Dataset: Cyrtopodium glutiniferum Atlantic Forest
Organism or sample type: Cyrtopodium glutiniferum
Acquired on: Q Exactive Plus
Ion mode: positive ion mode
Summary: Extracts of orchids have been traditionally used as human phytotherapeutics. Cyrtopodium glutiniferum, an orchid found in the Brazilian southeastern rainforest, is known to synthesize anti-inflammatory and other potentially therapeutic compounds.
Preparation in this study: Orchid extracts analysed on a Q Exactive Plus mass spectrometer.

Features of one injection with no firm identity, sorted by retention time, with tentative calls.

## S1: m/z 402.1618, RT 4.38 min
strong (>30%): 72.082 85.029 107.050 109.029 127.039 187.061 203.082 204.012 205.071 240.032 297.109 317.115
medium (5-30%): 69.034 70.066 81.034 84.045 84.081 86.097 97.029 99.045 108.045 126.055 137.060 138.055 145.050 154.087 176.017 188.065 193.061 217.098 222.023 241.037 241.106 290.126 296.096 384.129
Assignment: Ion formula probably C14H28NO12+.

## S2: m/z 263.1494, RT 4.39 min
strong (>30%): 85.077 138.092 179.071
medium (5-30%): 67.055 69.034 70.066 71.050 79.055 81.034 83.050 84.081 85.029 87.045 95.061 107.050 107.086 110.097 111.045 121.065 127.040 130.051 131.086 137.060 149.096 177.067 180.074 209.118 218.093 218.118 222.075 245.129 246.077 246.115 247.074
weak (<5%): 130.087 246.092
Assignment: Mass differences fit C2H7N to 218.093, 3 H2O to 209.118. Fragments with one fitting formula: 138.092 C8H12NO+, 87.045 C4H7O2+, 85.077 C4H9N2+, 85.029 C4H5O2+, 70.066 C4H8N+.

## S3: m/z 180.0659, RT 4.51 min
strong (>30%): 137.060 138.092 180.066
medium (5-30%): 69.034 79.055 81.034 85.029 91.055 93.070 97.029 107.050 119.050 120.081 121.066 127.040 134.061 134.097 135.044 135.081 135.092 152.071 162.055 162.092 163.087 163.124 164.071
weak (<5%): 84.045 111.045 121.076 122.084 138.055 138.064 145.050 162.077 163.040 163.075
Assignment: Mass differences fit H2O to 162.055, CO to 152.071, HNCO to 137.060, CH3NO to 135.044. Assigned ions: 137.060 C8H9O2+, 91.055 C7H7+, 85.029 C4H5O2+. Composition C9H10NO3+; not identified further.
Candidates, with the chance of each: 10% 4-(2-isocyanatoethyl)benzene-1,2-diol, O=C=NCCc1ccc(O)c(O)c1 as [M+H]+; 3% 2-(3,4-dihydroxyphenyl)ethylcarbamic acid, O=C(O)NCCc1ccc(O)c(O)c1 as [M+H-H2O]+; 87% not listed

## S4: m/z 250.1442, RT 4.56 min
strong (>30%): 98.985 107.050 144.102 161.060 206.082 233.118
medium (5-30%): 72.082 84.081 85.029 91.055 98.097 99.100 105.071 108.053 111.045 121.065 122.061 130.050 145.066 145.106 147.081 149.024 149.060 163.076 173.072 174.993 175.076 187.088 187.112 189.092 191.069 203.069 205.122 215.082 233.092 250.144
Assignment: Mass differences fit NH3 to 233.118, CH3NO to 205.122. Composition C14H20NO3+; not identified further.

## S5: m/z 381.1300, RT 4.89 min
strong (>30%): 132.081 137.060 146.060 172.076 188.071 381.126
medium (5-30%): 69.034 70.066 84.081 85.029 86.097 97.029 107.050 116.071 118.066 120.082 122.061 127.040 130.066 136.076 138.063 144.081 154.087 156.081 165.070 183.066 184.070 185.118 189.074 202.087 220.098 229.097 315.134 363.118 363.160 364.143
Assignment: Fragments with one fitting formula: 154.087 C8H12NO2+, 146.060 C9H8NO+, 144.081 C10H10N+, 132.081 C9H10N+, 120.082 C8H10N+.

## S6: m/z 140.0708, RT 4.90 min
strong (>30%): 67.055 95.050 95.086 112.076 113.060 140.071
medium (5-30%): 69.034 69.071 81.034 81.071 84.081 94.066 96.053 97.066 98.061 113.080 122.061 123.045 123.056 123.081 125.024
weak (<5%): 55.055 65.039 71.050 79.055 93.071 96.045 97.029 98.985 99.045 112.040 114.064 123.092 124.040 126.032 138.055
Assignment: Mass differences fit H2O to 122.061, HCN to 113.060, CO to 112.076, CH3NO to 95.050. Composition C7H10NO2+; not identified further. A better scan would help confirm this.

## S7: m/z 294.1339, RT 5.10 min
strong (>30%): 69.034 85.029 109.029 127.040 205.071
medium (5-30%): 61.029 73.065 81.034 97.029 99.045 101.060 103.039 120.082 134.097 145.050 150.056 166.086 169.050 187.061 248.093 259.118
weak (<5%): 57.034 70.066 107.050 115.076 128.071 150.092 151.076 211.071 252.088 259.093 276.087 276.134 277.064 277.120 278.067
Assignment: C15H20NO5+; most likely C15H19NO5 as [M+H]+. No structure assigned.

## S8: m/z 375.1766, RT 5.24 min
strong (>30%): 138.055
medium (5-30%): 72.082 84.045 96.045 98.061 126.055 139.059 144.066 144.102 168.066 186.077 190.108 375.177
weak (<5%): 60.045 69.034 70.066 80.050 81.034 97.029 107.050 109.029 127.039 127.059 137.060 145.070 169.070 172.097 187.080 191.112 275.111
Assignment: Ion formula probably C16H27N2O8+.

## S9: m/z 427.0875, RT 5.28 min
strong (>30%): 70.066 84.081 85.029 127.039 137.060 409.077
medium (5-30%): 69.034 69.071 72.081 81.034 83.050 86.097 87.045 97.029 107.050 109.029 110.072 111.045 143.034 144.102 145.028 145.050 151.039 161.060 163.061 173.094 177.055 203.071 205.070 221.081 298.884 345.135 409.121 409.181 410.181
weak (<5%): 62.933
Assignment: Mass differences fit H2O to 409.077. Fragments with one fitting formula: 127.039 C6H7O3+, 107.050 C7H7O+, 85.029 C4H5O2+, 84.081 C5H10N+, 70.066 C4H8N+.

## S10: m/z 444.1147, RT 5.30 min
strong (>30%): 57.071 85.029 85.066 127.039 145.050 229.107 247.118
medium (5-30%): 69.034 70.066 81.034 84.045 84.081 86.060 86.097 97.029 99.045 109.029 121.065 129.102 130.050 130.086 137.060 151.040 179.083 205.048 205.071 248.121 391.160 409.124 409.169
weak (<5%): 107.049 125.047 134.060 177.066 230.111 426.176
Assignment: Ion formula probably C18H22NO12+.

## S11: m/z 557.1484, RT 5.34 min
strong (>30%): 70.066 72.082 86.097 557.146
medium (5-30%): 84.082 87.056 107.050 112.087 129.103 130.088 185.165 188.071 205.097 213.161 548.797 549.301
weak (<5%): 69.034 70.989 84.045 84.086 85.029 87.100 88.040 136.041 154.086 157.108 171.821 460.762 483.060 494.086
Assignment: Fragments with one fitting formula: 129.103 C6H13N2O+, 107.050 C7H7O+, 86.097 C5H12N+, 72.082 C4H10N+, 70.066 C4H8N+.

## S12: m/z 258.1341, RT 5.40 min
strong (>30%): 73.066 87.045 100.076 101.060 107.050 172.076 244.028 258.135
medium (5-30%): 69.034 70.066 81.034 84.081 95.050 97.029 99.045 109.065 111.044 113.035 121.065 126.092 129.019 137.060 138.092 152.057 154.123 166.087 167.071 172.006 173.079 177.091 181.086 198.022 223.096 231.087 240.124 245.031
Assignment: Mass differences fit H2O to 240.124, C3H9NO2 to 167.071, C5H8O4 to 126.092. C12H20NO5+; most likely C12H19NO5 as [M+H]+. No structure assigned.

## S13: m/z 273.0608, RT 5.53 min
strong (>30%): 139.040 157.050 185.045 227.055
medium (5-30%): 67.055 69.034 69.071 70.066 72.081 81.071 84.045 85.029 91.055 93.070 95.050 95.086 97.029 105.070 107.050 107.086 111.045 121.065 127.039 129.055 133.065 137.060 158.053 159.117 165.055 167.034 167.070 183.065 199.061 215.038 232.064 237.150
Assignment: Mass differences fit CH2O2 to 227.055, C2H2O3 to 199.061, C6H8O6 to 97.029. Ion formula probably C11H13O8+.

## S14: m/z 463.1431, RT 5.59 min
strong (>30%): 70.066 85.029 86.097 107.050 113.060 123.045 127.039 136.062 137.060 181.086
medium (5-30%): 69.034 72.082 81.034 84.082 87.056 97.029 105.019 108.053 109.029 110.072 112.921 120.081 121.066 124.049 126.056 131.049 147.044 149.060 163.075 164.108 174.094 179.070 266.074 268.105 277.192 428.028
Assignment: Fragments with one fitting formula: 136.062 C5H6N5+, 127.039 C6H7O3+, 123.045 C7H7O2+, 107.050 C7H7O+, 70.066 C4H8N+.

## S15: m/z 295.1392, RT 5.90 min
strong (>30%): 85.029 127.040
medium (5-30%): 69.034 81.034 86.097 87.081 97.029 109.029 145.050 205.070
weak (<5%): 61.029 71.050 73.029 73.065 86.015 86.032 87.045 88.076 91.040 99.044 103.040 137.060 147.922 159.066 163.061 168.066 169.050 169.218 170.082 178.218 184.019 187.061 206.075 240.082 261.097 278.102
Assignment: Fragments with one fitting formula: 145.050 C6H9O4+, 87.081 C5H11O+, 86.097 C5H12N+, 85.029 C4H5O2+, 81.034 C5H5O+.

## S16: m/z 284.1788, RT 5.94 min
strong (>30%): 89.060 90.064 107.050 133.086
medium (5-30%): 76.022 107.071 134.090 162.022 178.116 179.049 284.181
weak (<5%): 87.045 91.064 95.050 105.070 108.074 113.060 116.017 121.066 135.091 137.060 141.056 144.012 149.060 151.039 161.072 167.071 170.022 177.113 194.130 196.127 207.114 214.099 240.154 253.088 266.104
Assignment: Fragments with one fitting formula: 107.050 C7H7O+.
